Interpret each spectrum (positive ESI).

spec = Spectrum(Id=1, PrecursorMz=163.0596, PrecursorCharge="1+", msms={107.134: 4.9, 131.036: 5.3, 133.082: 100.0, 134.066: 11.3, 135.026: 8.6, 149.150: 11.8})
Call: Best ion formula, uncertain: C6H11O5+. This scan alone may not settle the call. Much of the strong signal is not assigned to this ion. tR 10.6 min.

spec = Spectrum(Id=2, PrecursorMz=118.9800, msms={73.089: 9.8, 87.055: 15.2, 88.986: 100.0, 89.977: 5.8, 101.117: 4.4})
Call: Likely inorganic or metal-containing ion. Estimated probability 0.80. tR 10.6 min.

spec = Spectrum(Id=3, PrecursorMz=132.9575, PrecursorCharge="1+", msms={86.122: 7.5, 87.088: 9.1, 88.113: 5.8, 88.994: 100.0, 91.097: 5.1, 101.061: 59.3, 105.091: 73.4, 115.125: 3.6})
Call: Likely inorganic or metal-containing ion. This scan alone may not settle the call. Estimated probability 0.73. tR 10.6 min.

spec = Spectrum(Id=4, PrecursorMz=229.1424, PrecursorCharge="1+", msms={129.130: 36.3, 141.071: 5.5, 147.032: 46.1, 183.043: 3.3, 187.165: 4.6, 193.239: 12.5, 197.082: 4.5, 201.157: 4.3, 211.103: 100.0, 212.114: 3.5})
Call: Best ion formula, uncertain: C12H21O4+. This scan alone may not settle the call. Much of the strong signal is not assigned to this ion. tR 10.6 min.

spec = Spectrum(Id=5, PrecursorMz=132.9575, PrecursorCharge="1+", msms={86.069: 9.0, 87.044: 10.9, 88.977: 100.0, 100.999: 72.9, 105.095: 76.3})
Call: Likely inorganic or metal-containing ion. This scan alone may not settle the call. Estimated probability 0.78. tR 10.6 min.

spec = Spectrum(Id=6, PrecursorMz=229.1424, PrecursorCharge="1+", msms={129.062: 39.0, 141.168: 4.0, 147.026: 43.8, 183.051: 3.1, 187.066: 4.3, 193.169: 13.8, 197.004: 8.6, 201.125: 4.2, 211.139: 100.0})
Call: Best ion formula, uncertain: C12H21O4+. This scan alone may not settle the call. Much of the strong signal is not assigned to this ion. tR 10.6 min.

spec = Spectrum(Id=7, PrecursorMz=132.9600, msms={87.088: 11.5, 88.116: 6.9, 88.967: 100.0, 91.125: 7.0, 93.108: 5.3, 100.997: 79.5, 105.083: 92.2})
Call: Likely inorganic or metal-containing ion. This scan alone may not settle the call. Estimated probability 0.78. tR 10.6 min.

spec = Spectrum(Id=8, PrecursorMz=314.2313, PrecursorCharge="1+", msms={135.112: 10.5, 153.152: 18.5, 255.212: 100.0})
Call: Best ion formula, uncertain: C17H32NO4+. This scan alone may not settle the call. Much of the strong signal is not assigned to this ion. tR 10.6 min.

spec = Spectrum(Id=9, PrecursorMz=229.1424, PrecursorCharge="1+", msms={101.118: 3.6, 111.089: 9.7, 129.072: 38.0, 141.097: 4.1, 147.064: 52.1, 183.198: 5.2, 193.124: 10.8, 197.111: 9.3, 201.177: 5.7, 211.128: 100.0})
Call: Best ion formula, uncertain: C12H21O4+. This scan alone may not settle the call. tR 10.6 min.

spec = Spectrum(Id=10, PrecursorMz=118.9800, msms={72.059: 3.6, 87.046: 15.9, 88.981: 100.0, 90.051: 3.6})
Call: Likely inorganic or metal-containing ion. This scan alone may not settle the call. Estimated probability 0.78. tR 10.7 min.

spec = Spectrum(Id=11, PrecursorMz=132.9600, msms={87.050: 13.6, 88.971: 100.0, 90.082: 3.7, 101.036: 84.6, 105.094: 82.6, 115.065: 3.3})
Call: Likely inorganic or metal-containing ion. This scan alone may not settle the call. Estimated probability 0.78. tR 10.7 min.

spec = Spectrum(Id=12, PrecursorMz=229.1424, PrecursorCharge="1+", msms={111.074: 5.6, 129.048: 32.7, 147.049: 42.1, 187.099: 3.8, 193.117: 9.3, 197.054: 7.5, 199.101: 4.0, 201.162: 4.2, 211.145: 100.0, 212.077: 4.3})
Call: Best ion formula, uncertain: C12H21O4+. This scan alone may not settle the call. Much of the strong signal is not assigned to this ion. tR 10.7 min.

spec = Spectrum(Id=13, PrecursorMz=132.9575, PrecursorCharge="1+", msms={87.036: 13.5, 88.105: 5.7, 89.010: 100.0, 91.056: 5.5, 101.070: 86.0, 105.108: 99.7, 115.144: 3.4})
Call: Likely inorganic or metal-containing ion. This scan alone may not settle the call. Estimated probability 0.67. tR 10.7 min.

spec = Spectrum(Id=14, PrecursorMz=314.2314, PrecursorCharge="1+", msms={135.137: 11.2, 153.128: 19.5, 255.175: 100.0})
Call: Best ion formula, uncertain: C17H32NO4+. This scan alone may not settle the call. Much of the strong signal is not assigned to this ion. tR 10.7 min.

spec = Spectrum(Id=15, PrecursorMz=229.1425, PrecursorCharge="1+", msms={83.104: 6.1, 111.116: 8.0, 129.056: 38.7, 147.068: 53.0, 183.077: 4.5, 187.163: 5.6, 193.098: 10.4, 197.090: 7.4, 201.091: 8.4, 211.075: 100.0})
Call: Best ion formula, uncertain: C12H21O4+. This scan alone may not settle the call. Much of the strong signal is not assigned to this ion. tR 10.7 min.

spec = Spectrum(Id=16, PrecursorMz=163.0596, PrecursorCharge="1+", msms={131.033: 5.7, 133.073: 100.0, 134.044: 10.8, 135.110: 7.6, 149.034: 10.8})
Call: Best ion formula, uncertain: C6H11O5+. This scan alone may not settle the call. Much of the strong signal is not assigned to this ion. tR 10.7 min.

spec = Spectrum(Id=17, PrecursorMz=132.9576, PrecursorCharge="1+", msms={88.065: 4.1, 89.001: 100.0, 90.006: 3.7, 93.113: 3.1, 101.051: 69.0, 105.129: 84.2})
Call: Likely inorganic or metal-containing ion. This scan alone may not settle the call. Estimated probability 0.68. tR 10.7 min.

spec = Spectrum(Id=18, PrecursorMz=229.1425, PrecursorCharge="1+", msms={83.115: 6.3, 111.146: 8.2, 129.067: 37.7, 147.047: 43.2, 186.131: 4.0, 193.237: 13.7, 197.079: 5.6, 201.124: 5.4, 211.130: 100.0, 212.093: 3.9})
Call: Best ion formula, uncertain: C12H21O4+. This scan alone may not settle the call. tR 10.7 min.

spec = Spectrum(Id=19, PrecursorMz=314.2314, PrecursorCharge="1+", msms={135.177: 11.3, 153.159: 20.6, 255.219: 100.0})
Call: Best ion formula, uncertain: C17H32NO4+. This scan alone may not settle the call. Estimated probability 0.67. tR 10.7 min.

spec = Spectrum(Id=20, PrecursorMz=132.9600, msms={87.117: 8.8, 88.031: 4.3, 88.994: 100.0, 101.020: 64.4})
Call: Likely inorganic or metal-containing ion. This scan alone may not settle the call. Estimated probability 0.78. tR 10.7 min.

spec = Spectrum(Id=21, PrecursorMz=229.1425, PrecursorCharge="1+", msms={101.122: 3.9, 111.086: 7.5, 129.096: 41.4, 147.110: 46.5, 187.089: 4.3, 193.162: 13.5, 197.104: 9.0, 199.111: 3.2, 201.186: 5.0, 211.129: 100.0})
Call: Composition C12H21O4+; not identified further. This scan alone may not settle the call. Much of the strong signal is not assigned to this ion. tR 10.7 min.

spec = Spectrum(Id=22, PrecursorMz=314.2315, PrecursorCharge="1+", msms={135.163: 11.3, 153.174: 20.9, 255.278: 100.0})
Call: Best ion formula, uncertain: C17H32NO4+. This scan alone may not settle the call. Much of the strong signal is not assigned to this ion. tR 10.7 min.

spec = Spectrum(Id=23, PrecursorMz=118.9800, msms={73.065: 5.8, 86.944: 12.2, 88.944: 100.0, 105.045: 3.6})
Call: Likely inorganic or metal-containing ion. This scan alone may not settle the call. Estimated probability 0.78. tR 10.7 min.

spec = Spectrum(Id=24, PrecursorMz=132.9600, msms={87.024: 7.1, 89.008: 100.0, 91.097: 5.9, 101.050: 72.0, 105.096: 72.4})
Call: Likely inorganic or metal-containing ion. This scan alone may not settle the call. Estimated probability 0.78. tR 10.7 min.

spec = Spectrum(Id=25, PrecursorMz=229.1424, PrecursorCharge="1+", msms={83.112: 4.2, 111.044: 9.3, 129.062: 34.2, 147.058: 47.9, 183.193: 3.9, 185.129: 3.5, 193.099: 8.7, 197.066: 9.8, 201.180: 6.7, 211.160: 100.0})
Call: Composition C12H21O4+; not identified further. This scan alone may not settle the call. Much of the strong signal is not assigned to this ion. tR 10.7 min.

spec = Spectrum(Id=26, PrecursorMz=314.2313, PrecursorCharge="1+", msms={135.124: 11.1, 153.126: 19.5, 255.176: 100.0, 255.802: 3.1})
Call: Best ion formula, uncertain: C17H32NO4+. This scan alone may not settle the call. Much of the strong signal is not assigned to this ion. tR 10.7 min.

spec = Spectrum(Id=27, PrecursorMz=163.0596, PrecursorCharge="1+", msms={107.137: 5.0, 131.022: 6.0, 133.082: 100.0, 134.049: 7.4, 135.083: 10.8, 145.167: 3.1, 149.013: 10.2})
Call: Best ion formula, uncertain: C6H11O5+. This scan alone may not settle the call. Much of the strong signal is not assigned to this ion. tR 10.7 min.

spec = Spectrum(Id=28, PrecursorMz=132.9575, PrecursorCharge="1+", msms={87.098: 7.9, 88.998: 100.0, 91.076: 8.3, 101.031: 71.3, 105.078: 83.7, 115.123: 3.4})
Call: Likely inorganic or metal-containing ion. This scan alone may not settle the call. Estimated probability 0.76. tR 10.7 min.

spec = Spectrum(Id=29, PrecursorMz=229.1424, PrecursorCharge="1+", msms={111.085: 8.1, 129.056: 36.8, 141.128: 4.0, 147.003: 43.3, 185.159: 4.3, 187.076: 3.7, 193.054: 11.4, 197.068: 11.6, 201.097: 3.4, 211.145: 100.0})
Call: Best ion formula, uncertain: C12H21O4+. This scan alone may not settle the call. Much of the strong signal is not assigned to this ion. tR 10.7 min.

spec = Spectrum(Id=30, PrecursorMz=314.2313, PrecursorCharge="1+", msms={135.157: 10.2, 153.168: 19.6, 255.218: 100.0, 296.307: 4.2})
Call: Best ion formula, uncertain: C17H32NO4+. This scan alone may not settle the call. Estimated probability 0.66. tR 10.7 min.

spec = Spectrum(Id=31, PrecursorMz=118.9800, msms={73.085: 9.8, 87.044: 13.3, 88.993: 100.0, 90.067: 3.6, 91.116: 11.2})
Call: Likely inorganic or metal-containing ion. This scan alone may not settle the call. Estimated probability 0.78. tR 10.8 min.

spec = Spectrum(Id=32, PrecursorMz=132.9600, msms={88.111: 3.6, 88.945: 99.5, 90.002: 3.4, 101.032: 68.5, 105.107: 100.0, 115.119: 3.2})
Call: Likely inorganic or metal-containing ion. This scan alone may not settle the call. Estimated probability 0.78. tR 10.8 min.

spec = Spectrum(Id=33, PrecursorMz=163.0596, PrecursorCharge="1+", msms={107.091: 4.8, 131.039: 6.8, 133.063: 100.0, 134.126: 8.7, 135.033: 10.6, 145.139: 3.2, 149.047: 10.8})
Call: Best ion formula, uncertain: C6H11O5+. This scan alone may not settle the call. Much of the strong signal is not assigned to this ion. tR 10.8 min.

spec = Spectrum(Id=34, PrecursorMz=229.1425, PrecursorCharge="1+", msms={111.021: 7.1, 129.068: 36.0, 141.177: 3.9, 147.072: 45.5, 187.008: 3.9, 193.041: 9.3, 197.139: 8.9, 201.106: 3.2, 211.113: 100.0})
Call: Best ion formula, uncertain: C12H21O4+. This scan alone may not settle the call. Much of the strong signal is not assigned to this ion. tR 10.8 min.

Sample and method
Source: Homo sapiens
MS platform: LTQ Orbitrap Velos (Thermo Scientific)
Preparation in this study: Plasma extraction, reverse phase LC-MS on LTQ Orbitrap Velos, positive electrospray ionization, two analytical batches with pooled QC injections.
Material: maternal plasma
Title: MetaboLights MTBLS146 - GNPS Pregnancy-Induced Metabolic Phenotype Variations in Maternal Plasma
